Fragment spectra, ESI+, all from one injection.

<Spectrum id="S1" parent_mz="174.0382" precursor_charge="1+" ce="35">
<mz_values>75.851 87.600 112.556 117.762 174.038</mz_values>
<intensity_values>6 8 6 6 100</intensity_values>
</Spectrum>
Composition C5H5N5NaO+; not identified further. Another ion of the same compound would help confirm this. Observed at 331 s.

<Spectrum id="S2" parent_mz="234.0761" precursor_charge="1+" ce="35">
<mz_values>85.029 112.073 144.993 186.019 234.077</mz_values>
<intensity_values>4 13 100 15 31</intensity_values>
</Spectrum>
[M+Na]+ of C7H17NO4S; best candidate, uncertain: C[N+](C)(CCO)CCCS(=O)(=O)[O-]. Class: Organic sulfonic acids and derivatives. (p = 0.52). Observed at 351 s.
Peak assignments: 234.077 = precursor | 144.993 = C3H6NaO3S+ (loss of C4H11NO) | 112.073 = C4H11NNaO+ | 85.029 = C4H5O2+
Ranked candidates for C7H17NO4S [M+Na]+: C[N+](C)(CCO)CCCS(=O)(=O)[O-], p=0.52 | other, p=0.48

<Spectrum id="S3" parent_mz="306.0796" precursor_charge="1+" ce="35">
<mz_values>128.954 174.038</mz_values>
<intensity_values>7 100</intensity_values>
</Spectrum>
[M+Na]+ of C10H13N5O5; a weak lead is Guanosine, Nc1nc2c(ncn2C2OC(CO)C(O)C2O)c(=O)[nH]1 or something close to it. Another ion of the same compound would help confirm this. (p = 0.54). Observed at 354 s.
Peak assignments: 174.038 = C5H5N5NaO+

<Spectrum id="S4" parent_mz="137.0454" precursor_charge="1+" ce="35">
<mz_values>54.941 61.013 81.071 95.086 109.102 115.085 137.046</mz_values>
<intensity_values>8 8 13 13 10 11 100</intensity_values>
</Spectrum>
Ion formula probably C5H5N4O+. This spectrum alone may not be enough to confirm it. Observed at 360 s.

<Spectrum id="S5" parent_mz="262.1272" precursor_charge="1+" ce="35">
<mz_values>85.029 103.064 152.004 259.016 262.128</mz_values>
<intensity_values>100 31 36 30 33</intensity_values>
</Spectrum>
Tentatively the lipid CAR 4:1;O2 (C11H19NO6, [M+H]+). A better scan would help confirm this. (p = 0.55). Observed at 366 s.
Peak assignments: 262.128 = precursor | 85.029 = C4H5O2+

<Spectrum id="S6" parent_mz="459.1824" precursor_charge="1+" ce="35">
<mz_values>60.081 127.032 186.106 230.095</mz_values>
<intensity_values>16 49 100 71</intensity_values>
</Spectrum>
Ion formula probably C18H31N6O4S2+. (p = 0.57). Observed at 438 s.
Peak assignments: 186.106 = C8H16N3S+ | 127.032 = C5H7N2S+ | 60.081 = C3H10N+

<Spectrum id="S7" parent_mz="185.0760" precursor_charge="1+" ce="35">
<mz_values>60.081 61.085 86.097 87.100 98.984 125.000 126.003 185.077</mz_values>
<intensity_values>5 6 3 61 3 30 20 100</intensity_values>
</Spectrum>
Composition C5H15NO4P+; not identified further. The selected precursor is its M+1 isotope peak. Observed at 447 s.

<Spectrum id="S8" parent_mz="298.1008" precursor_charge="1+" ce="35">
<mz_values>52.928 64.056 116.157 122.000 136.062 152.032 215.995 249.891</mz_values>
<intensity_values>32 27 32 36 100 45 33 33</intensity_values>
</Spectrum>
Composition C10H17N3NaO6+; not identified further. A better scan would help confirm this. Observed at 476 s.

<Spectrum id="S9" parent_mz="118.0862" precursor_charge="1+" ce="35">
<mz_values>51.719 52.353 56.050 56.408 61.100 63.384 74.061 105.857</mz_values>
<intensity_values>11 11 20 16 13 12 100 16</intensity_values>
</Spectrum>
Composition C5H12NO2+; not identified further. (p = 0.98). Observed at 492 s.
Peak assignments: 74.061 = C3H8NO+ (loss of C2H4O) | 56.050 = C3H6N+ (loss of C2H6O2)

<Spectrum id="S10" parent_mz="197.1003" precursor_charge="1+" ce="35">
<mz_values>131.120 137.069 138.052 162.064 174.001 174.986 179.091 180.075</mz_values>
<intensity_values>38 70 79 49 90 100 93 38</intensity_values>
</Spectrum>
Likely Arginine, NC(N)=NCCCC(N)C(=O)O (C6H14N4O2, [M+Na]+). Class: Carboxylic acids and derivatives. (p = 0.90). Observed at 816 s.
Peak assignments: 180.075 = C6H11N3NaO2+ (loss of NH3) | 179.091 = C6H12N4NaO+ (loss of H2O) | 138.052 = C5H9NNaO2+ (loss of CH5N3) | 137.069 = C5H10N2NaO+ (loss of CH4N2O)
Ranked candidates for C6H14N4O2 [M+Na]+: Arginine, NC(N)=NCCCC(N)C(=O)O, p=0.90 | other, p=0.10

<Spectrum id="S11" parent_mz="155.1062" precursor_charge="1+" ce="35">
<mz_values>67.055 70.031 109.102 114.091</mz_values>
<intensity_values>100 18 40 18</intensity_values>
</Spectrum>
Likely formula C9H14O2 ([M+H]+, ion C9H15O2+). (p = 0.86). Observed at 829 s.
Peak assignments: 109.102 = C8H13+ (loss of CH2O2) | 67.055 = C5H7+ (loss of C4H8O2)

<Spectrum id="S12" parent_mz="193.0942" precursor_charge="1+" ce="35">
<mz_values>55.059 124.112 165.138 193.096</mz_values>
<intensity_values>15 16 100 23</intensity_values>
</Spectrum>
Composition C8H14N2NaO2+; not identified further. Another ion of the same compound would help confirm this. Some main peaks are unassigned, so the spectrum may be mixed. Observed at 869 s.

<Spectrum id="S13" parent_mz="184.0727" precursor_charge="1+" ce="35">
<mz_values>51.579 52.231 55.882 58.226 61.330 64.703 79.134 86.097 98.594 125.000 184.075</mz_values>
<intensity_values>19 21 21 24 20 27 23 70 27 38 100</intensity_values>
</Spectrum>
Composition C5H15NO4P+; not identified further. Observed at 999 s.

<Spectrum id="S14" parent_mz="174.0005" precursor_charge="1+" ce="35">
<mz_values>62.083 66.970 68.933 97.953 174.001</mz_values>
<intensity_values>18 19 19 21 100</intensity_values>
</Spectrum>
Reads as inorganic or metal-containing ion. (p = 0.65). Observed at 1124 s.

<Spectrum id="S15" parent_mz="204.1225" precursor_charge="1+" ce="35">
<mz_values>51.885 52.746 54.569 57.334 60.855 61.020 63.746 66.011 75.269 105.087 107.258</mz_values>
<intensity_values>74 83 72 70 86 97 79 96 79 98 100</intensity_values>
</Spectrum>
Ion formula probably C9H18NO4+. Some main peaks are unassigned, so the spectrum may be mixed. Observed at 1130 s.

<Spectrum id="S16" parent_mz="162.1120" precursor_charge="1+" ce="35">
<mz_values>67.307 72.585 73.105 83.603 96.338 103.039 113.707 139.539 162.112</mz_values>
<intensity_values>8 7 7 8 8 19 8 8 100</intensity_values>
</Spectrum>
Composition C7H16NO3+; not identified further. A better scan would help confirm this. Observed at 1182 s.

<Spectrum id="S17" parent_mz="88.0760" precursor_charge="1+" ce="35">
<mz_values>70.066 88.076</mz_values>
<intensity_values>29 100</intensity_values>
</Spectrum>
Likely formula C4H9NO ([M+H]+, ion C4H10NO+). A better scan would help confirm this. (p = 0.90). Observed at 1195 s.
Peak assignments: 88.076 = precursor | 70.066 = C4H8N+ (loss of H2O)
Ranked candidates: 2-(1-Aziridinyl)ethanol, OCCN1CC1 as [M+H]+, p=0.16 | Morpholine, C1COCCN1 as [M+H]+, p=0.06 | Diethanolamine, OCCNCCO as [M+H-H2O]+, p=0.05 | pyrrolidin-3-ol, OC1CCNC1 as [M+H]+, p=0.03 | other, p=0.70

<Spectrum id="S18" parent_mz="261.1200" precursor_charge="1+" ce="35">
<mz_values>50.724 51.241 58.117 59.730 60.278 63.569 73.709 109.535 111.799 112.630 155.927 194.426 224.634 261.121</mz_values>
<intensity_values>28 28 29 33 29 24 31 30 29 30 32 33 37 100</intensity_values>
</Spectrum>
Composition C12H18N2NaO3+; not identified further. Another ion of the same compound would help confirm this. Some main peaks are unassigned, so the spectrum may be mixed. Observed at 1312 s.

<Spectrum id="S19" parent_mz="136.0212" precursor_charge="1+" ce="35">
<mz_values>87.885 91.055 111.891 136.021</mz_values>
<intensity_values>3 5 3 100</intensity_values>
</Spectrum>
Ion formula probably C7H6NS+. Observed at 1319 s.

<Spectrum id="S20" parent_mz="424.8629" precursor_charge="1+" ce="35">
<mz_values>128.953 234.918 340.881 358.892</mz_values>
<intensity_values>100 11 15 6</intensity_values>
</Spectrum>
Reads as inorganic or metal-containing ion. (p = 0.80). Observed at 1375 s.

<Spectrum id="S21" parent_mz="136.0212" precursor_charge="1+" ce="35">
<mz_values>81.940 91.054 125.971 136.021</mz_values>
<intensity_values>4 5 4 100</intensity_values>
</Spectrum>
Ion formula probably C7H6NS+. Observed at 1485 s.

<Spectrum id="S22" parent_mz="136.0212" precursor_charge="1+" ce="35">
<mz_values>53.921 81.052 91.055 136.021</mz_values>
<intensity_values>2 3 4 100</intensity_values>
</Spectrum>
Ion formula probably C7H6NS+. Observed at 1668 s.

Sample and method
Source: Mus musculus
Instrument: Thermo Q Exactive Orbitrap
Preparation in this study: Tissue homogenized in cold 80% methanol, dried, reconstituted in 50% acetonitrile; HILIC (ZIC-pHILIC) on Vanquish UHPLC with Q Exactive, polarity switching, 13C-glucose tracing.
Material: placenta
Genotype: Akita (diabetic dam)
Method: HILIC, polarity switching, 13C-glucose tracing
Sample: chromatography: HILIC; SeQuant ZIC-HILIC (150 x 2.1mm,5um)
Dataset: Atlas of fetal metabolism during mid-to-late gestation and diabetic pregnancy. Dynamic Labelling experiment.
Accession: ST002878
